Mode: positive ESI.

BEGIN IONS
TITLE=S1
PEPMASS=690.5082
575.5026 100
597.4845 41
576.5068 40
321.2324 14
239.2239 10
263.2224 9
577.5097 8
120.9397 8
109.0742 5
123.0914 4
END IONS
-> Best ion formula, uncertain: C37H73NO8P+. Class: Glycerophospholipids. Confidence 0.73. Elutes at 440 s.
Peak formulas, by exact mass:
- 263.2224: C14H31O4+
- 597.4845: C32H70O7P+ (C5H3NO lost)

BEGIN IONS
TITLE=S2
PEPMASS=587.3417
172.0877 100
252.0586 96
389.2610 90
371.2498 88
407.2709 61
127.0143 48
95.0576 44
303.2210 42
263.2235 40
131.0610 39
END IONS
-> Unassigned. Elutes at 295 s.

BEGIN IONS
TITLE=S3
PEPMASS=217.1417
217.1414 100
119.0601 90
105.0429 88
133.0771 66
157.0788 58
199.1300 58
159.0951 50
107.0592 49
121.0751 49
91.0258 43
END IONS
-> Precursor loses H2O to 199.1300. Small ions: 121.0751 C7H9N2+. Elutes at 246 s.

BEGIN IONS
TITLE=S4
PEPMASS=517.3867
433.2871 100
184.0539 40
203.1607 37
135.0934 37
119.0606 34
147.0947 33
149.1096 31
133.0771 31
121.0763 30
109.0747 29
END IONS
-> Small ions: 121.0763 C7H9N2+, 119.0606 C7H7N2+. Elutes at 348 s.

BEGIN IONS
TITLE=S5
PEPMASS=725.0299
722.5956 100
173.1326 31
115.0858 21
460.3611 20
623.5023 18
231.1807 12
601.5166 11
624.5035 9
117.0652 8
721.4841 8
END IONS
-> Small ions: 173.1326 C13H17+, 117.0652 C4H9N2O2+, 115.0858 C5H11N2O+. Elutes at 463 s.

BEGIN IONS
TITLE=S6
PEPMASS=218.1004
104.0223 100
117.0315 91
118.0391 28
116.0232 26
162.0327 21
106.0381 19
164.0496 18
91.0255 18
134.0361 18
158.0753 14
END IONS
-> No annotation. Elutes at 254 s.

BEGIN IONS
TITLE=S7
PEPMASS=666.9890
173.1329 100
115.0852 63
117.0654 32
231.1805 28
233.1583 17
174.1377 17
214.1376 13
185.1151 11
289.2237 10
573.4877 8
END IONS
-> Small ions: 173.1329 C13H17+, 117.0654 C4H9N2O2+. Elutes at 443 s.

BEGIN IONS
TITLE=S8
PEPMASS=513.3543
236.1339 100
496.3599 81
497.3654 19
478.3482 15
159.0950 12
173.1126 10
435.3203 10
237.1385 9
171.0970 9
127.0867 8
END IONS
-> Small ions: 127.0867 C6H11N2O+. Elutes at 259 s.

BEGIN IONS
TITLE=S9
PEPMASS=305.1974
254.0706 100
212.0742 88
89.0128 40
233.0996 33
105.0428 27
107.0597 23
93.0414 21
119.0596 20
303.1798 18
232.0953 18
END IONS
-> Small ions: 119.0596 C7H7N2+, 107.0597 C6H7N2+. Elutes at 251 s.

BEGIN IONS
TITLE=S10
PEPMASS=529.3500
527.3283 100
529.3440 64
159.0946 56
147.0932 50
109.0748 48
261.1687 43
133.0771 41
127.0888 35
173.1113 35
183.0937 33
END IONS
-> Unassigned. Elutes at 277 s.

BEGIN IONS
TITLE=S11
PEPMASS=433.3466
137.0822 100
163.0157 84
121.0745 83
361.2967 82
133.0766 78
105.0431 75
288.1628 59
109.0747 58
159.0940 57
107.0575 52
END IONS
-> No confident match or formula. Elutes at 270 s.

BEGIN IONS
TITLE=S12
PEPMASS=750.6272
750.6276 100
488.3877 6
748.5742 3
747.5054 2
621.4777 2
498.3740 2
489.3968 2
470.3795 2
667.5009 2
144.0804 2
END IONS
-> Best ion formula, uncertain: C45H84NO7+. Elutes at 543 s.

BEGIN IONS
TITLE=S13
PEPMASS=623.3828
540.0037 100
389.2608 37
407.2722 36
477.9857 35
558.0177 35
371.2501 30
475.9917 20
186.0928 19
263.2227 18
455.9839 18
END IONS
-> No confident match or formula. Elutes at 297 s.

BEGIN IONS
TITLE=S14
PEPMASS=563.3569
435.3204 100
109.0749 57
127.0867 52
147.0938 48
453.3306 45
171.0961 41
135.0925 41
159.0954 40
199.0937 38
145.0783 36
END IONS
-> Small ions: 127.0867 C6H11N2O+. Elutes at 258 s.

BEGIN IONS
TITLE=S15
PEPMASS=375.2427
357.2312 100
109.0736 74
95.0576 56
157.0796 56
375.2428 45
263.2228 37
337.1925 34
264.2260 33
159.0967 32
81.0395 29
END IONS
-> Precursor loses H2O to 357.2312. Elutes at 343 s.

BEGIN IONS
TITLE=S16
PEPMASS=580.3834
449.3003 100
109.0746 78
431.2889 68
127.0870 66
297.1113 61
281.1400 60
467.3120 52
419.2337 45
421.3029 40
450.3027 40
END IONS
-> Small ions: 127.0870 C6H11N2O+. Elutes at 252 s.

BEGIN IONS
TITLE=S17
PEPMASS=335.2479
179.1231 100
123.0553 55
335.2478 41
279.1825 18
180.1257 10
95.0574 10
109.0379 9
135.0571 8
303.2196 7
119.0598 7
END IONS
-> Small ions: 123.0553 C6H7N2O+, 119.0598 C7H7N2+. Elutes at 343 s.

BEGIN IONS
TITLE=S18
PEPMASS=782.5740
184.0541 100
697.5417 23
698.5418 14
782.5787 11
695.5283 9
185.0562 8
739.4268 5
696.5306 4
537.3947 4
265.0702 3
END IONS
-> Best ion formula, uncertain: C44H81NO8P+. Another ion of the same compound would help confirm this. Much of the strong signal is not assigned to this ion. Elutes at 498 s.

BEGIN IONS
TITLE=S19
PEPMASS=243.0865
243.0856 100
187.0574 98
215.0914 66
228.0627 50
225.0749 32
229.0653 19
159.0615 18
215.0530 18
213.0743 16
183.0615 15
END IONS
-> Precursor loses H2O to 225.0749, CO to 215.0914, CH2O to 213.0743. Elutes at 466 s.

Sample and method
Study organism: Several mushrooms species
MS platform: impact HD
Study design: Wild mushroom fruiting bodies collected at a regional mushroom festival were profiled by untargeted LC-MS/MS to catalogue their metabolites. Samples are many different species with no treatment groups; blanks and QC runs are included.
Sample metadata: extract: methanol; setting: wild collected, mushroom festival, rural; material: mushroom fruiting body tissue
Data set: Mount Pisgah Mushrooms 2019 Samples
MassIVE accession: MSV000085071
